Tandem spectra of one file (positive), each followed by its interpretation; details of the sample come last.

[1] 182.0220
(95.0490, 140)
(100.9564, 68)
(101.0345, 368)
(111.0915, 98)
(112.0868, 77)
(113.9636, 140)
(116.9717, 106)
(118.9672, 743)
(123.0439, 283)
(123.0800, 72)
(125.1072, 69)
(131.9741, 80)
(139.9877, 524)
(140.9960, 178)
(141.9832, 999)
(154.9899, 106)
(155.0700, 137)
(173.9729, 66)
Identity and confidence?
Low-mass fragments fit 101.0345 C3H5N2O2+. Formula: undetermined. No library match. tR 11.1 min.

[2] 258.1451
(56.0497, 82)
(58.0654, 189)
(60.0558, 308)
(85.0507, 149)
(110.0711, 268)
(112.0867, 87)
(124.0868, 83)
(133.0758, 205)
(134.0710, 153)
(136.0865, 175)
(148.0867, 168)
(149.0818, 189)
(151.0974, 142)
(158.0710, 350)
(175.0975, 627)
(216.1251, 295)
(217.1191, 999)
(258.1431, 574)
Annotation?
Low-mass fragments fit 151.0974 C7H11N4+, 149.0818 C7H9N4+, 136.0865 C7H10N3+, 124.0868 C6H10N3+, 112.0867 C5H10N3+, 110.0711 C5H8N3+, 58.0654 C3H8N+, 56.0497 C3H6N+. Possible markers: 110.0711 (histidine immonium). Formula: undetermined. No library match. tR 11.2 min.

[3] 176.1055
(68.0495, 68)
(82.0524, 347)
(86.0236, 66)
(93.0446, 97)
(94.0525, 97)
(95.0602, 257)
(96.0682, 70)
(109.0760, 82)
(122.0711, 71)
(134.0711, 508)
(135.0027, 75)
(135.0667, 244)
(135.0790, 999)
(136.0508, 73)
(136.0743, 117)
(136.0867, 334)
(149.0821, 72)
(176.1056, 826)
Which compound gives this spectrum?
Low-mass fragments fit 149.0821 C7H9N4+, 136.0867 C7H10N3+, 135.0667 C6H7N4+, 134.0711 C7H8N3+, 122.0711 C6H8N3+, 109.0760 C6H9N2+, 68.0495 C4H6N+. Formula: undetermined. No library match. tR 11.2 min.

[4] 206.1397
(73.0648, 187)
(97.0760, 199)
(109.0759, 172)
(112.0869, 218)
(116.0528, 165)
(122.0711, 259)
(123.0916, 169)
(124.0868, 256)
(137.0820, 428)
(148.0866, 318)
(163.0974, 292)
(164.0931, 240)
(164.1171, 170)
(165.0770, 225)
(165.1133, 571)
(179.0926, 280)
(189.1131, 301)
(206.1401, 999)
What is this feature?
Ion formula probably C10H16N5+. Confidence 0.88. tR 11.2 min.
Peak formulas, by exact mass: m/z 97.0760 C5H9N2+ | m/z 109.0759 C6H9N2+ (C4H7N3 lost) | m/z 112.0869 C5H10N3+ (C5H6N2 lost) | m/z 122.0711 C6H8N3+ (C4H8N2 lost) | m/z 123.0916 C7H11N2+ (C3H5N3 lost) | m/z 124.0868 C6H10N3+ (C4H6N2 lost) | m/z 137.0820 C6H9N4+ (C4H7N lost) | m/z 148.0866 C8H10N3+ (C2H6N2 lost) | m/z 163.0974 C8H11N4+ (C2H5N lost) | m/z 164.0931 C7H10N5+ (C3H6 lost) | m/z 164.1171 C9H14N3+ (CH2N2 lost) | m/z 165.1133 C8H13N4+ (C2H3N lost) | m/z 189.1131 C10H13N4+ (NH3 lost) | m/z 206.1401 C10H16N5+ precursor

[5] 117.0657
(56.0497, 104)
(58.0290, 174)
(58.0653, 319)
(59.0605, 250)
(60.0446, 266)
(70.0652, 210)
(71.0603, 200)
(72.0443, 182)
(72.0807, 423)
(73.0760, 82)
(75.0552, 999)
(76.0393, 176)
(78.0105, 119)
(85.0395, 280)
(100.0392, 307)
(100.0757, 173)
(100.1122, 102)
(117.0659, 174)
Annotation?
Likely formula C4H8N2O2 ([M+H]+, ion C4H9N2O2+). Confidence 0.89. tR 11.2 min.
Ranked candidates for C4H8N2O2 [M+H]+: CC(=O)NNC(C)=O, p=0.13 | N-Acetylglycinamide, CC(=O)NCC(N)=O, p=0.04 | none of these, p=0.83
Peak formulas, by exact mass: m/z 56.0497 C3H6N+ (CH3NO2 lost) | m/z 58.0290 C2H4NO+ (C2H5NO lost) | m/z 58.0653 C3H8N+ (CHNO2 lost) | m/z 59.0605 C2H7N2+ (C2H2O2 lost) | m/z 60.0446 C2H6NO+ (C2H3NO lost) | m/z 71.0603 C3H7N2+ (CH2O2 lost) | m/z 72.0443 C3H6NO+ (CH3NO lost) | m/z 73.0760 C3H9N2+ (CO2 lost) | m/z 75.0552 C2H7N2O+ (C2H2O lost) | m/z 76.0393 C2H6NO2+ (C2H3N lost) | m/z 85.0395 C3H5N2O+ (CH4O lost) | m/z 100.0392 C4H6NO2+ (NH3 lost) | m/z 117.0659 C4H9N2O2+ precursor

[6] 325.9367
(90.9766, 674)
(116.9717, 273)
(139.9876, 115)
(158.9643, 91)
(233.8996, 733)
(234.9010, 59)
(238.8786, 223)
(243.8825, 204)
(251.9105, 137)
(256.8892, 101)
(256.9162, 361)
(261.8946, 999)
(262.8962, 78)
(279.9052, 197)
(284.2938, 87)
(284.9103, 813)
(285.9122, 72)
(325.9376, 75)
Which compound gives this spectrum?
Reads as inorganic or metal-containing ion. Confidence 0.80. tR 11.2 min.

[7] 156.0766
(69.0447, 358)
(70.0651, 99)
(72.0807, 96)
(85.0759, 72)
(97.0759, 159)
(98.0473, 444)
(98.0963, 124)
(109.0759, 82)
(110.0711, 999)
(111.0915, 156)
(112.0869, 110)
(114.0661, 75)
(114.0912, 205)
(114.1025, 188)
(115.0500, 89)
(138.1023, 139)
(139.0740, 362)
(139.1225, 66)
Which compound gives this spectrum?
[M+H]+ of C6H9N3O2, probably histidine, NC(Cc1c[nH]cn1)C(=O)O. Confidence 0.76. tR 11.2 min.
Ranked candidates for C6H9N3O2 [M+H]+: histidine, NC(Cc1c[nH]cn1)C(=O)O, p=0.76 | none of these, p=0.24
Peak formulas, by exact mass: m/z 69.0447 C3H5N2+ (C3H5NO2 lost) | m/z 70.0651 C4H8N+ (C2H2N2O2 lost) | m/z 72.0807 C4H10N+ (C2N2O2 lost) | m/z 85.0759 C4H9N2+ (C2HNO2 lost) | m/z 97.0759 C5H9N2+ (CHNO2 lost) | m/z 110.0711 C5H8N3+ histidine immonium | m/z 112.0869 C5H10N3+ (CO2 lost) | m/z 114.0661 C4H8N3O+ (C2H2O lost) | m/z 115.0500 C4H7N2O2+ (C2H3N lost) | m/z 139.0740 C6H9N3O+•

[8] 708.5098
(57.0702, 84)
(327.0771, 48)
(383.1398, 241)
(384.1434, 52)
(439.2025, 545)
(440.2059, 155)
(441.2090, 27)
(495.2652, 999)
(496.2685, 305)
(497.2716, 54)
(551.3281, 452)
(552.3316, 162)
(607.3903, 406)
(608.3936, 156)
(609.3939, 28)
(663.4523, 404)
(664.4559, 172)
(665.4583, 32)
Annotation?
Mass differences fit C2H7N to 663.4523. Low-mass fragments fit 57.0702 C4H9+. Formula: undetermined. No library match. tR 11.2 min.

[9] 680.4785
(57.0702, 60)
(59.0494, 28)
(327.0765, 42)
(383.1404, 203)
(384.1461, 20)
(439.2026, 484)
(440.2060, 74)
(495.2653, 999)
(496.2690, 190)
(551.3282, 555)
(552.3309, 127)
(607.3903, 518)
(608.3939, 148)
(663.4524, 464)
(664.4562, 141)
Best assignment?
[M+NH4]+ of C42H63O4P, probably Tris(2,4-di-tert-butylphenyl)phosphate, CC(C)(C)c1ccc(OP(=O)(Oc2ccc(C(C)(C)C)cc2C(C)(C)C)Oc2ccc(C(C)(C)C)cc2C(C)(C)C)c(C(C)(C)C)c1. Confidence 0.86. tR 11.2 min.
Ranked candidates for C42H63O4P [M+NH4]+: Tris(2,4-di-tert-butylphenyl)phosphate, CC(C)(C)c1ccc(OP(=O)(Oc2ccc(C(C)(C)C)cc2C(C)(C)C)Oc2ccc(C(C)(C)C)cc2C(C)(C)C)c(C(C)(C)C)c1, p=0.86 | none of these, p=0.14
Peak formulas, by exact mass: m/z 57.0702 C4H9+ (piece *C(C)(C)C) | m/z 327.0765 C18H16O4P+ | m/z 383.1404 C22H24O4P+ | m/z 439.2026 C26H32O4P+ | m/z 495.2653 C30H40O4P+ | m/z 551.3282 C34H48O4P+ | m/z 607.3903 C38H56O4P+ (C4H11N lost) | m/z 663.4524 C42H64O4P+ (NH3 lost)

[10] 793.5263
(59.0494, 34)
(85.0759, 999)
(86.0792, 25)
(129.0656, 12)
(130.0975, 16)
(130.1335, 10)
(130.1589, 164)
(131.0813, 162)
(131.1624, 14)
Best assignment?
Low-mass fragments fit 131.0813 C5H11N2O2+, 130.1589 C8H20N+, 85.0759 C4H9N2+. Formula: undetermined. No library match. tR 11.2 min.

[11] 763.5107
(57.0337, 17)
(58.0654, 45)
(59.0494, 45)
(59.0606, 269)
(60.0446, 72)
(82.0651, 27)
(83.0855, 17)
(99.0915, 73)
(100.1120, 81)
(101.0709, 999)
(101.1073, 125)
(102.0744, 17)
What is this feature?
Low-mass fragments fit 101.1073 C5H13N2+, 101.0709 C4H9N2O+, 100.1120 C6H14N+, 99.0915 C5H11N2+, 60.0446 C2H6NO+, 59.0606 C2H7N2+. Formula: undetermined. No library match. tR 11.3 min.

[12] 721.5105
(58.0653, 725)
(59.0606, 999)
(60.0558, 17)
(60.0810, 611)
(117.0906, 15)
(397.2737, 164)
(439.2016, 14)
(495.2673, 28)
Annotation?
Low-mass fragments fit 60.0810 C3H10N+, 59.0606 C2H7N2+, 58.0653 C3H8N+. Candidate ion formulas, none certain: C39H69N4O8+ 0.29. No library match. tR 11.3 min.

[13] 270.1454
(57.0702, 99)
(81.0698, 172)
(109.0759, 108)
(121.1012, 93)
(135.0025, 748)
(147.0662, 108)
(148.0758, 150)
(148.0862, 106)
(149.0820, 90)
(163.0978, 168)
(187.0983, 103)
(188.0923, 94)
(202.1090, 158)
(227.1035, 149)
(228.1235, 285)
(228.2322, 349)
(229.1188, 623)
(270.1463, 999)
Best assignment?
Low-mass fragments fit 163.0978 C8H11N4+, 149.0820 C7H9N4+, 147.0662 C7H7N4+, 121.1012 C9H13+, 109.0759 C6H9N2+, 81.0698 C6H9+, 57.0702 C4H9+. Formula: undetermined. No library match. tR 11.3 min.

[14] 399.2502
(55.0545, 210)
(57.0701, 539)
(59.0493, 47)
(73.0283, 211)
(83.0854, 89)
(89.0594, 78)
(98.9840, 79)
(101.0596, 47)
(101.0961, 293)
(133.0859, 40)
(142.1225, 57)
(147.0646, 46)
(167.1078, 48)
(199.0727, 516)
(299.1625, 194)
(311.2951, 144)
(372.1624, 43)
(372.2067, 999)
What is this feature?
[M+H]+ of C18H39O7P: Tri(butoxyethyl)phosphate, CCCCOCCOP(=O)(OCCOCCCC)OCCOCCCC. Confidence 0.94. tR 11.3 min.
Ranked candidates for C18H39O7P [M+H]+: Tri(butoxyethyl)phosphate, CCCCOCCOP(=O)(OCCOCCCC)OCCOCCCC, p=0.94 | none of these, p=0.06
Peak formulas, by exact mass: m/z 55.0545 C4H7+ | m/z 57.0701 C4H9+ (piece *CCCC) | m/z 59.0493 C3H7O+ | m/z 73.0283 C3H5O2+ | m/z 83.0854 C6H11+ | m/z 89.0594 C4H9O2+ | m/z 98.9840 H4O4P+ | m/z 101.0596 C5H9O2+ | m/z 101.0961 C6H13O+ (piece *CCOCCCC) | m/z 147.0646 C6H11O4+ | m/z 199.0727 C6H16O5P+

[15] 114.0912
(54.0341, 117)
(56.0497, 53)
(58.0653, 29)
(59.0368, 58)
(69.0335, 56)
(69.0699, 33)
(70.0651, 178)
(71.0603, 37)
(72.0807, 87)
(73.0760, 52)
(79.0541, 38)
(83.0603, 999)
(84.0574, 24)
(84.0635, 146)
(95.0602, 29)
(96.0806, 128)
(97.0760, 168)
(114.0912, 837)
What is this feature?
Likely formula C6H11NO ([M+H]+, ion C6H12NO+). tR 11.4 min.

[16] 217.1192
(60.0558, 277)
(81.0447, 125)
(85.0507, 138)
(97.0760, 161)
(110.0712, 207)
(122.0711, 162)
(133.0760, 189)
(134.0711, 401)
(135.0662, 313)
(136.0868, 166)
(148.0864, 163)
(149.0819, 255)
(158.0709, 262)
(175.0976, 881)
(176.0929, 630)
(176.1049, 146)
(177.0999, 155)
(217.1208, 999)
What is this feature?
Ion formula probably C10H13N6+. Confidence 0.74. tR 11.4 min.
Peak formulas, by exact mass: m/z 81.0447 C4H5N2+ | m/z 97.0760 C5H9N2+ | m/z 110.0712 C5H8N3+ | m/z 122.0711 C6H8N3+ (C4H5N3 lost) | m/z 133.0760 C8H9N2+ (C2H4N4 lost) | m/z 134.0711 C7H8N3+ (C3H5N3 lost) | m/z 135.0662 C6H7N4+ (C4H6N2 lost) | m/z 136.0868 C7H10N3+ (C3H3N3 lost) | m/z 148.0864 C8H10N3+ (C2H3N3 lost) | m/z 149.0819 C7H9N4+ (C3H4N2 lost) | m/z 158.0709 C9H8N3+ (CH5N3 lost) | m/z 175.0976 C9H11N4+ (CH2N2 lost) | m/z 176.0929 C8H10N5+ (C2H3N lost) | m/z 176.1049 C9H12N4+• | m/z 177.0999 C8H11N5+• | m/z 217.1208 C10H13N6+ precursor

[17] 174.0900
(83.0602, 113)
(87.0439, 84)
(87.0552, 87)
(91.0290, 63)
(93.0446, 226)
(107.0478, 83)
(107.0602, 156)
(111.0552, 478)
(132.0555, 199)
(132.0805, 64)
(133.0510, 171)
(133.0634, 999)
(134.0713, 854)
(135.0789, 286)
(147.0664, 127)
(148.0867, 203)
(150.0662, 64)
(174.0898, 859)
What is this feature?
Low-mass fragments fit 147.0664 C7H7N4+, 134.0713 C7H8N3+, 133.0510 C6H5N4+, 132.0805 C9H10N+, 132.0555 C7H6N3+, 107.0602 C6H7N2+. Formula: undetermined. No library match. tR 11.4 min.

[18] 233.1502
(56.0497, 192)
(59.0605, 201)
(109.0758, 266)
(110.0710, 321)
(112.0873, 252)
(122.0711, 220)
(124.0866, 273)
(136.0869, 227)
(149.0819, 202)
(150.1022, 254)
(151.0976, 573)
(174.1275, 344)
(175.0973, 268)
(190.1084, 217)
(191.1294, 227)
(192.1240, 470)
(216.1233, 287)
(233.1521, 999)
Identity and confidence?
Ion formula probably C11H17N6+. Another ion of the same compound would help confirm this. Confidence 0.88. tR 11.4 min.
Peak formulas, by exact mass: m/z 56.0497 C3H6N+ | m/z 59.0605 C2H7N2+ | m/z 109.0758 C6H9N2+ | m/z 110.0710 C5H8N3+ | m/z 112.0873 C5H10N3+ | m/z 122.0711 C6H8N3+ | m/z 124.0866 C6H10N3+ | m/z 136.0869 C7H10N3+ (C4H7N3 lost) | m/z 149.0819 C7H9N4+ (C4H8N2 lost) | m/z 150.1022 C8H12N3+ (C3H5N3 lost) | m/z 151.0976 C7H11N4+ (C4H6N2 lost) | m/z 175.0973 C9H11N4+ (C2H6N2 lost) | m/z 190.1084 C9H12N5+ (C2H5N lost) | m/z 191.1294 C10H15N4+ (CH2N2 lost) | m/z 192.1240 C9H14N5+ (C2H3N lost) | m/z 216.1233 C11H14N5+ (NH3 lost) | m/z 233.1521 C11H17N6+ precursor

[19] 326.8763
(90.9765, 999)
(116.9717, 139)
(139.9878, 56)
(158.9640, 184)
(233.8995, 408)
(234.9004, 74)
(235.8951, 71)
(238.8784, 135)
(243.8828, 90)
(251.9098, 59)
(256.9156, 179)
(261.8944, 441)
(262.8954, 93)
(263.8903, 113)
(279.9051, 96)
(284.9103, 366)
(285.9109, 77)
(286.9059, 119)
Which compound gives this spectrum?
Reads as inorganic or metal-containing ion. Confidence 0.80. tR 11.4 min.

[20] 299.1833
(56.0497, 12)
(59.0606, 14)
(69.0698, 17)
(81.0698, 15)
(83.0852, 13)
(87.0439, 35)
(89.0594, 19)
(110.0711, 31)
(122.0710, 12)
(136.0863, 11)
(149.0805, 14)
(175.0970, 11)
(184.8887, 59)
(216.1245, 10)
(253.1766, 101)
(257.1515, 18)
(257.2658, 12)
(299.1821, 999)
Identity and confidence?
Low-mass fragments fit 149.0805 C6H13O4+, 136.0863 C7H10N3+, 122.0710 C6H8N3+, 110.0711 C5H8N3+, 89.0594 C4H9O2+, 87.0439 C4H7O2+, 83.0852 C6H11+, 81.0698 C6H9+, 69.0698 C5H9+, 59.0606 C2H7N2+, 56.0497 C3H6N+. Possible markers: 110.0711 (histidine immonium), 89.0594 (polyethylene glycol unit). Formula: undetermined. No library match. tR 11.5 min.

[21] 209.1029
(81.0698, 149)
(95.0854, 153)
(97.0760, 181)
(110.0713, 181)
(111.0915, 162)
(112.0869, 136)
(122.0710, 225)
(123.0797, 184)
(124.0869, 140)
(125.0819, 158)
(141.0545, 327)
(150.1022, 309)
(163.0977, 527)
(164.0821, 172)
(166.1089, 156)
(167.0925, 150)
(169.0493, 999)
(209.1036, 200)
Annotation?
Ion formula probably C9H13N4O2+. A better scan would help confirm this. Confidence 0.76. tR 11.5 min.
Peak formulas, by exact mass: m/z 81.0698 C6H9+ | m/z 95.0854 C7H11+ | m/z 97.0760 C5H9N2+ | m/z 110.0713 C5H8N3+ (C4H5NO2 lost) | m/z 111.0915 C6H11N2+ (C3H2N2O2 lost) | m/z 112.0869 C5H10N3+ (C4H3NO2 lost) | m/z 122.0710 C6H8N3+ (C3H5NO2 lost) | m/z 124.0869 C6H10N3+ (C3H3NO2 lost) | m/z 125.0819 C5H9N4+ (C4H4O2 lost) | m/z 150.1022 C8H12N3+ (CHNO2 lost) | m/z 163.0977 C8H11N4+ (CH2O2 lost) | m/z 164.0821 C8H10N3O+ (CH3NO lost) | m/z 167.0925 C7H11N4O+ (C2H2O lost) | m/z 209.1036 C9H13N4O2+ precursor

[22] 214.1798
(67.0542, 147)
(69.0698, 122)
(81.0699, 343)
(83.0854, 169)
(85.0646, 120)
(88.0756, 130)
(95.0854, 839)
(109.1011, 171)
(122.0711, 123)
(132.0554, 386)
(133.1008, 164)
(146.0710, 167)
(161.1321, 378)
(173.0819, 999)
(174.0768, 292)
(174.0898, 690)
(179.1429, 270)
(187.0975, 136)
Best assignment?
Likely formula C12H20O2 ([M+NH4]+, ion C12H24NO2+). tR 11.5 min.

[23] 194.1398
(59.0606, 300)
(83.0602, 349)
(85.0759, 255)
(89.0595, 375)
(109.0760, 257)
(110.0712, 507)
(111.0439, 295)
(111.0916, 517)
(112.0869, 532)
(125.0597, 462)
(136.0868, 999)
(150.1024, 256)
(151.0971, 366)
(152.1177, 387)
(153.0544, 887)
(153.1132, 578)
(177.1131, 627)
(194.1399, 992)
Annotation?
Ion formula probably C9H16N5+. Confidence 0.88. tR 11.5 min.
Peak formulas, by exact mass: m/z 59.0606 C2H7N2+ | m/z 83.0602 C4H7N2+ | m/z 85.0759 C4H9N2+ | m/z 109.0760 C6H9N2+ (C3H7N3 lost) | m/z 110.0712 C5H8N3+ (C4H8N2 lost) | m/z 111.0916 C6H11N2+ (C3H5N3 lost) | m/z 112.0869 C5H10N3+ (C4H6N2 lost) | m/z 136.0868 C7H10N3+ (C2H6N2 lost) | m/z 150.1024 C8H12N3+ (CH4N2 lost) | m/z 151.0971 C7H11N4+ (C2H5N lost) | m/z 152.1177 C8H14N3+ (CH2N2 lost) | m/z 153.1132 C7H13N4+ (C2H3N lost) | m/z 194.1399 C9H16N5+ precursor

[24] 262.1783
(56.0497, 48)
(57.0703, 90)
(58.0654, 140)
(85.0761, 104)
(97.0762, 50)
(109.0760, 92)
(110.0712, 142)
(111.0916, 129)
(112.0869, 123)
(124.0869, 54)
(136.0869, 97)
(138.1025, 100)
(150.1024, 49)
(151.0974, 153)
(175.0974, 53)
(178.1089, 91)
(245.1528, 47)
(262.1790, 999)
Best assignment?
Mass differences fit NH3 to 245.1528. Low-mass fragments fit 151.0974 C7H11N4+, 112.0869 C5H10N3+, 111.0916 C6H11N2+, 97.0762 C5H9N2+, 85.0761 C4H9N2+, 58.0654 C3H8N+, 57.0703 C4H9+, 56.0497 C3H6N+. Formula: undetermined. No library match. tR 11.6 min.

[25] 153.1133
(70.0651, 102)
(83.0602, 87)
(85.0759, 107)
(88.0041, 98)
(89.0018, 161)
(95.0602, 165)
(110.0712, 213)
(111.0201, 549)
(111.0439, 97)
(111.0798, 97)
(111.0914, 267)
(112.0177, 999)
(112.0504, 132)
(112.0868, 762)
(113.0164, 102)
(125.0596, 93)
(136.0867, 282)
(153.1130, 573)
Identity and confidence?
Composition C7H13N4+; not identified further. tR 11.6 min.

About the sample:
Source given for the study: built environment
Instrument: Q Exactive
Preparation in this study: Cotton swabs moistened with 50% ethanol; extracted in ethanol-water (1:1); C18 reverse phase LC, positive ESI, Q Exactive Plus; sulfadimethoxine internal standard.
Method: C18 positive ESI Q Exactive Plus
Extract: 50% ethanol
Setting: office building
Surface location: floor_addIfOfficeOrLab
Material: vinyl surface swab
Study: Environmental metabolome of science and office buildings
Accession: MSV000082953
